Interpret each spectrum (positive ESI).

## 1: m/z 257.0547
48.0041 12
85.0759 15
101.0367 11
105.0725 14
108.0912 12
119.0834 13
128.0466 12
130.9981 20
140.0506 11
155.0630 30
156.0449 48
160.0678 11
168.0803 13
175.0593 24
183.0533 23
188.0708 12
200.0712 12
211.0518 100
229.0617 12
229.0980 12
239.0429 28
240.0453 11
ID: Best ion formula, uncertain: C13H9N2O4+. RT 4.9 min.

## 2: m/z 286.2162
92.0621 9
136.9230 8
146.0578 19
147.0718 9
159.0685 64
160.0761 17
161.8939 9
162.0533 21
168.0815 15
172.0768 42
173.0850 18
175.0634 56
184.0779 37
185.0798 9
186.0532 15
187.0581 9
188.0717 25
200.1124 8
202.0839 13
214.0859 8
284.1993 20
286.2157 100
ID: C19H28NO+; most likely C19H27NO as [M+H]+. No structure assigned. RT 6.8 min.

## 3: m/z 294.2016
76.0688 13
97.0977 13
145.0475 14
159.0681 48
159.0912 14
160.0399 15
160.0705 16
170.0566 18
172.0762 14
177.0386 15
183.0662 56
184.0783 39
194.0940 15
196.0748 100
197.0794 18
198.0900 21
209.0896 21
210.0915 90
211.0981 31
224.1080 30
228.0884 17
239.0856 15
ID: No confident formula. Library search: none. RT 6.8 min.

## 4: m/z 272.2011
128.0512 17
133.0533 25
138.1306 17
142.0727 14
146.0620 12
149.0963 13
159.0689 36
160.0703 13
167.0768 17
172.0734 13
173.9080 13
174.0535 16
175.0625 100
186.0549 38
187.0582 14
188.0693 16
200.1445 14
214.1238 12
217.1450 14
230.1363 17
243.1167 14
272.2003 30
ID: Best ion formula, uncertain: C18H26NO+. Some main peaks are unassigned, so the spectrum may be mixed. RT 9.5 min.

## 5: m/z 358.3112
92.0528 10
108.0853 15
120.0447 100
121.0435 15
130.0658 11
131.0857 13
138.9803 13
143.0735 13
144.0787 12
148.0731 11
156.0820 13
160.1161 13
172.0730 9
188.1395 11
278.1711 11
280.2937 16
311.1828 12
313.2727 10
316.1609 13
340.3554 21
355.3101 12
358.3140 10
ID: C24H40NO+; most likely C24H39NO as [M+H]+. No structure assigned. Some main peaks are unassigned, so the spectrum may be mixed. RT 10.7 min.

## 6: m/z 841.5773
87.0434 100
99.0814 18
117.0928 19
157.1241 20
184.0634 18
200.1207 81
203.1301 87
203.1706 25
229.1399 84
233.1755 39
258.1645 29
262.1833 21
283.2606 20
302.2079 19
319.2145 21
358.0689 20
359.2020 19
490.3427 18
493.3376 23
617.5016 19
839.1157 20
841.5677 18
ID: Low-mass fragments fit 99.0814 C6H11O+, 87.0434 C4H7O2+. No confident formula. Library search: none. RT 10.8 min.

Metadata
Organism listed for the study: Homo sapiens
MS platform: maXis
Preparation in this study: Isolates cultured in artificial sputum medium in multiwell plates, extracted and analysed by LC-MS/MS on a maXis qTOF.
Medium: artificial sputum medium
Material: culture
Title: CF Strains ASM Media
